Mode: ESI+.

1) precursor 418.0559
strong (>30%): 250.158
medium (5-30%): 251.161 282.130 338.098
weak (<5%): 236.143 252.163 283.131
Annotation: Candidate ion formulas, none certain: C19H21BrN3OS+ (61% of fragment height). Eluted at 240 s.

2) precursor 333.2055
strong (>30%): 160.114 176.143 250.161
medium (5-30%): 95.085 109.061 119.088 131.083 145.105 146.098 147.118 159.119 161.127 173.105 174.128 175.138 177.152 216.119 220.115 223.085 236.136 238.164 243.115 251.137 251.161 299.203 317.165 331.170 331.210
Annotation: Best ion formula, uncertain: C20H29O4+. This ion alone may not settle the call. Much of the strong signal is not assigned to this ion. Eluted at 219 s.

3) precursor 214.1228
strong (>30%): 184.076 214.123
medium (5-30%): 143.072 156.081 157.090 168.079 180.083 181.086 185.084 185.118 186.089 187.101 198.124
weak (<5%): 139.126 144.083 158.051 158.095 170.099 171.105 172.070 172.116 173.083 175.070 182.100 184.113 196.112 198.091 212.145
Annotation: Losses from the precursor: CH2O to 184.113. By mass alone: 156.081 C11H10N+. Eluted at 217 s.

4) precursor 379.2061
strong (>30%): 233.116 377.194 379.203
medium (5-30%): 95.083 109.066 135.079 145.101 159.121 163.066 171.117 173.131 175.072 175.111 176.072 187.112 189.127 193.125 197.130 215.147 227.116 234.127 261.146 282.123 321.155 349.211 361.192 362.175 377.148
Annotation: By mass alone: 171.117 C13H15+, 109.066 C7H9O+. Eluted at 230 s.

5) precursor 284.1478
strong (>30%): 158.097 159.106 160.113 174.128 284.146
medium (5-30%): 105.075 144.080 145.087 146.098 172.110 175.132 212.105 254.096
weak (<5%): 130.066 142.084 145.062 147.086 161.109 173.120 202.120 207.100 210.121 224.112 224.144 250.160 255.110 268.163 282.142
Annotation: Best ion formula, uncertain: C18H22NS+. (p = 0.51). Eluted at 274 s.
Peak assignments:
105.075: C5H13S+
144.080: C10H10N+
146.098: C7H16NS+
158.097: C11H12N+
160.113: C11H14N+
174.128: C12H16N+
284.146: precursor

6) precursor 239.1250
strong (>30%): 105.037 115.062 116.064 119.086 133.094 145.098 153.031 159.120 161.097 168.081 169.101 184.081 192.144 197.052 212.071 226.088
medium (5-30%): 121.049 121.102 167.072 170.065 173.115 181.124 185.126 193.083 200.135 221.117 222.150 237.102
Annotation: Best ion formula, uncertain: C13H19O4+. A better scan would help confirm this. Much of the strong signal is not assigned to this ion. Eluted at 253 s.

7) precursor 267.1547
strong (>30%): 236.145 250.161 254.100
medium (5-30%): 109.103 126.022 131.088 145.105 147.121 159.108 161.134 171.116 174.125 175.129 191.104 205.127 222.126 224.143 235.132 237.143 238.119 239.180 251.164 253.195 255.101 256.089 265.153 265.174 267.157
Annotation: Losses from the precursor: CH2O to 237.143. By mass alone: 109.103 C8H13+. Eluted at 256 s.

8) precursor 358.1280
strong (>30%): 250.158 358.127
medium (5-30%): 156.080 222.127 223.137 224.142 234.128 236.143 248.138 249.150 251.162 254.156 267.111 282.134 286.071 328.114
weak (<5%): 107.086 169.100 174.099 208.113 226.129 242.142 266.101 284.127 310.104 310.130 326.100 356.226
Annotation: Candidate ion formulas, none certain: C19H20NO6+ (90% of fragment height); C14H29ClNO3S2+ (97% of fragment height). The first would be C19H19NO6 as [M+H]+. Under C19H20NO6+: fragment formulas: 328.114 C18H18NO5+, 286.071 C15H12NO5+, 236.143 C17H18N+, 234.128 C17H16N+, 224.142 C16H18N+, 222.127 C16H16N+, 156.080 C11H10N+, 107.086 C8H11+. Eluted at 268 s.

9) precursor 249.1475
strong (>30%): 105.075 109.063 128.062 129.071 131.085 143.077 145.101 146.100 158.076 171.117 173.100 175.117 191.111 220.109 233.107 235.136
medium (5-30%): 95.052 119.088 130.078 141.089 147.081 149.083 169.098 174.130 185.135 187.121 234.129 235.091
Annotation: By mass alone: 145.101 C11H13+. Eluted at 218 s.

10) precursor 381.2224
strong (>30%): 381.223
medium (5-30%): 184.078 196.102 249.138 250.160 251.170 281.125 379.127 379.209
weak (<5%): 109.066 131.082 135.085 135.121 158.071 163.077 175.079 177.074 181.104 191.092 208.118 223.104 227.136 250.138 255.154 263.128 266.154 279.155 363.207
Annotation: By mass alone: 109.066 C7H9O+. Eluted at 223 s.

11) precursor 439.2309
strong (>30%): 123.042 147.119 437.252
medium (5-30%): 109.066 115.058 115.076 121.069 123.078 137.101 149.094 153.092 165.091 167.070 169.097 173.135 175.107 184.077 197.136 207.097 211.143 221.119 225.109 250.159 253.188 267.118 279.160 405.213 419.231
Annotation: By mass alone: 109.066 C7H9O+. Eluted at 271 s.

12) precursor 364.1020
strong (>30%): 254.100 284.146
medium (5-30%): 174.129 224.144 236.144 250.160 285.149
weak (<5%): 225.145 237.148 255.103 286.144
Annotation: Candidate ion formulas, none certain: C18H22NO3S2+ (94% of fragment height). The first would be C18H21NO3S2 as [M+H]+. Under C18H22NO3S2+: peaks explained: 284.146 C18H22NS+, 254.100 C16H16NS+, 250.160 C18H20N+, 236.144 C17H18N+, 224.144 C16H18N+, 174.129 C12H16N+. Losses from the precursor: SO3 to 284.146. Eluted at 213 s.

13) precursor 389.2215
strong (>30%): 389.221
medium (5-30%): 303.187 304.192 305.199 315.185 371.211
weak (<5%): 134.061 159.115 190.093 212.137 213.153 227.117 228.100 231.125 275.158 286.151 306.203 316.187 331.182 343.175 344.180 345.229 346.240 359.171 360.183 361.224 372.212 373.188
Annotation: Candidate ion formulas, none certain: C17H33N4O4S+ (77% of fragment height). Losses from the precursor: H2O to 371.211. Eluted at 241 s.

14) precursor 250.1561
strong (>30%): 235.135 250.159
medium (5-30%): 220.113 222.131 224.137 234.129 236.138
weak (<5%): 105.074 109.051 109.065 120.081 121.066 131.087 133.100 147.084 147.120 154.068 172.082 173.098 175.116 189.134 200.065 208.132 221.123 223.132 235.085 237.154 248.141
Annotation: Best ion formula, uncertain: C18H20N+. A better scan would help confirm this. (p = 0.79). Eluted at 229 s.
Peak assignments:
131.087: C10H11+
133.100: C10H13+
220.113: C16H14N+
234.129: C17H16N+
250.159: precursor

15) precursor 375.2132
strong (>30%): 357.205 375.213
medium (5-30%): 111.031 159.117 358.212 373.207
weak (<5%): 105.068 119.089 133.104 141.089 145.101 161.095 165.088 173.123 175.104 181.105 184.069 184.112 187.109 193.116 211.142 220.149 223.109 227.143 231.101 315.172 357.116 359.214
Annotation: Best ion formula, uncertain: C20H32NaO5+. (p = 0.66). Eluted at 272 s.
Peak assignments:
141.089: C6H14NaO2+
145.101: C11H13+
159.117: C12H15+
165.088: C8H14NaO2+
181.105: C7H17O5+
187.109: C11H16NaO+
231.101: C12H16NaO3+
357.205: C20H30NaO4+

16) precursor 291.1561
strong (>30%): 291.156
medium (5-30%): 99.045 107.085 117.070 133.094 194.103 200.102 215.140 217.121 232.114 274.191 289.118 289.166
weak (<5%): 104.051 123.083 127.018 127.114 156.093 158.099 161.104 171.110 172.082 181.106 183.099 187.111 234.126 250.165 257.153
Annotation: By mass alone: 99.045 C5H7O2+. Eluted at 242 s.

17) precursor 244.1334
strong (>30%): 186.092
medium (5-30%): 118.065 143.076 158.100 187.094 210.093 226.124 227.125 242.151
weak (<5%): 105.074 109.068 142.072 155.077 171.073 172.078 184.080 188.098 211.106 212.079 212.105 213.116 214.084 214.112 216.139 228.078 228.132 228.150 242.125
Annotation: Likely formula C15H17NO2 ([M+H]+, ion C15H18NO2+). (p = 0.87). Eluted at 225 s.
Peak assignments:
118.065: C8H8N+
186.092: C12H12NO+
210.093: C14H12NO+
212.105: C14H14NO+
226.124: C15H16NO+

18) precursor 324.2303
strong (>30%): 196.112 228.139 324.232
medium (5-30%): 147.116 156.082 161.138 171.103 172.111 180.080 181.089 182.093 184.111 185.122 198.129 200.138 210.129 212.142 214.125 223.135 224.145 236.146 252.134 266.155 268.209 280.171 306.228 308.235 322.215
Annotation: Best ion formula, uncertain: C22H30NO+. (p = 0.53). Eluted at 269 s.
Peak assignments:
147.116: C11H15+
156.082: C11H10N+
172.111: C12H14N+
180.080: C13H10N+
184.111: C13H14N+
196.112: C14H14N+
198.129: C14H16N+
210.129: C15H16N+
212.142: C15H18N+
224.145: C16H18N+
228.139: C15H18NO+
266.155: C18H20NO+
280.171: C19H22NO+
324.232: precursor

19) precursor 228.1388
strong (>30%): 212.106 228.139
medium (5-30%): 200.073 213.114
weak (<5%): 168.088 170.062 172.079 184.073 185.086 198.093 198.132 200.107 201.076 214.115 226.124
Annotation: Best ion formula, uncertain: C15H18NO+. (p = 0.68). Eluted at 254 s.
Peak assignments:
198.093: C13H12NO+
200.107: C13H14NO+
212.106: C14H14NO+
228.139: precursor
Chance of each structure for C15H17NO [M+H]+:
5-ethyl-2,3,4,10-tetrahydro-1H-acridin-9-one, CCc1cccc2c(=O)c3c([nH]c12)CCCC3 (0.11)
none of these (0.89)

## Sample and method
Source given for the study: animalia
Mass spectrometer: maXis
Preparation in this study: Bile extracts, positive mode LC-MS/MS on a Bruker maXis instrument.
Method: positive mode LC-MS/MS, maXis
Material: bile
Study: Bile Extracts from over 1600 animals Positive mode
Tags: Bile Acids, Animals, Bile Salts
Accession: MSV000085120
